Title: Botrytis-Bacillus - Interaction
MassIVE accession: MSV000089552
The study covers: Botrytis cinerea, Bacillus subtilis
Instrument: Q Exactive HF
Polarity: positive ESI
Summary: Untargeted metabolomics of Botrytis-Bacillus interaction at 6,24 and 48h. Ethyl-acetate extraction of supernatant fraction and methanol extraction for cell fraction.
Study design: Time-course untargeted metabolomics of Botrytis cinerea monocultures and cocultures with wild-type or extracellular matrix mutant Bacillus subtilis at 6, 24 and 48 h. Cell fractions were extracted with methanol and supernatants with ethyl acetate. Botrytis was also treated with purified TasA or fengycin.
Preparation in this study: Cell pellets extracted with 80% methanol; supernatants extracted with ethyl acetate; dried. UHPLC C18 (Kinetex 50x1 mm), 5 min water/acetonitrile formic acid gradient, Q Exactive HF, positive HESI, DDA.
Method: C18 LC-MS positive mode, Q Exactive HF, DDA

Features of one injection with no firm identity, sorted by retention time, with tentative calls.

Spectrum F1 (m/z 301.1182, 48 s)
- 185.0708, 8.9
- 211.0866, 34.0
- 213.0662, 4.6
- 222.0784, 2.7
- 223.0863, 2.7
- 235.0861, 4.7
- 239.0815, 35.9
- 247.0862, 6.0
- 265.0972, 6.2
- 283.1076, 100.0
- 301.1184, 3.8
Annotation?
Precursor loses H2O to 283.1076. Peaks explained: 283.1076 C16H15N2O3+, 239.0815 C14H11N2O2+, 211.0866 C13H11N2O+, 185.0708 C11H9N2O+. Tentatively 3,4,5-trihydroxy-1-(9H-pyrido[3,4-b]indol-1-yl)pentan-1-one, O=C(CC(O)C(O)CO)c1nccc2c1[nH]c1ccccc12 (C16H16N2O4, [M+H]+). Likely class: Harmala alkaloids.
Structure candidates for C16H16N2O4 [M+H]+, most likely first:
  3,4,5-trihydroxy-1-(9H-pyrido[3,4-b]indol-1-yl)pentan-1-one, O=C(CC(O)C(O)CO)c1nccc2c1[nH]c1ccccc12, p=64%
  3,4,5-trihydroxy-2-(9H-pyrido[3,4-b]indol-1-yl)pentanal, O=CC(c1nccc2c1[nH]c1ccccc12)C(O)C(O)CO, p=3%
  not listed, p=33%

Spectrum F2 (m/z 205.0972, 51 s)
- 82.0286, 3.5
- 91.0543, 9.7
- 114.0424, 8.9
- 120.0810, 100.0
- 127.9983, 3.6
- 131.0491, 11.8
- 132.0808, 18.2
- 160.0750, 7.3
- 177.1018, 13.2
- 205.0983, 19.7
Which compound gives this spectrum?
Precursor loses CO to 177.1018. Fragment formulas: 177.1018 C10H13N2O+, 132.0808 C9H10N+, 131.0491 C9H7O+, 120.0810 C8H10N+, 91.0543 C7H7+. [M+H]+ of C11H12N2O2; a weak lead is O=C1CNC(=O)C(Cc2ccccc2)N1 or something close to it. Likely class: Carboxylic acids and derivatives.
Structure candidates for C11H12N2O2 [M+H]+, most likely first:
  O=C1CNC(=O)C(Cc2ccccc2)N1, p=58%
  not listed, p=42%

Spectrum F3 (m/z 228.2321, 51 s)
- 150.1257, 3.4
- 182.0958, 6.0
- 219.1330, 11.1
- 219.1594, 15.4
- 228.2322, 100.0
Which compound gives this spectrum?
Tentative composition C14H30NO+. A better scan would help confirm this.

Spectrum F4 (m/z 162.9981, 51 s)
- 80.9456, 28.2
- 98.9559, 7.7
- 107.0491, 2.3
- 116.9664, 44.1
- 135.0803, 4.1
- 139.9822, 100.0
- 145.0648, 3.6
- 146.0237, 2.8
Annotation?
Likely inorganic or metal-containing ion.

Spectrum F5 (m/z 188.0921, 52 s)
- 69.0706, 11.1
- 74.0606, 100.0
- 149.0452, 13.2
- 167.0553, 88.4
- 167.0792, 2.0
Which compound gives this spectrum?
Likely siloxane background ion.

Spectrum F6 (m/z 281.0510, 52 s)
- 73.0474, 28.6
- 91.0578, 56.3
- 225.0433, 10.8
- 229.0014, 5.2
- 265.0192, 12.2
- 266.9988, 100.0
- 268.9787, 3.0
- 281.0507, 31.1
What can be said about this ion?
Likely siloxane background ion.

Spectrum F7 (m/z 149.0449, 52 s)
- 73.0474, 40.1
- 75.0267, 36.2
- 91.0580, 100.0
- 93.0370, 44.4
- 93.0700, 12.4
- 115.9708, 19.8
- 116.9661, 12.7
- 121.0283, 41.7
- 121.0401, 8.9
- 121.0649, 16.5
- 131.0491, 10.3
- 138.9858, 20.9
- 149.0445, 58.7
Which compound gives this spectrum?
Unassigned.

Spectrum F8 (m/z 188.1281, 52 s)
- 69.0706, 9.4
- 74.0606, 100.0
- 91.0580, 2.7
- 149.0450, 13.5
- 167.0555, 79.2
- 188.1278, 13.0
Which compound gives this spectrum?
Assigned ions: 74.0606 C3H8NO+, 69.0706 C5H9+. C9H18NO3+; most likely C9H17NO3 as [M+H]+. No structure assigned.
Structure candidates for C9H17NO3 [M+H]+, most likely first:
  CC(O)C(NC1CCCC1)C(=O)O, p=38%
  2-(cyclopentylamino)-3-methoxypropanoic acid, COCC(NC1CCCC1)C(=O)O, p=5%
  not listed, p=57%
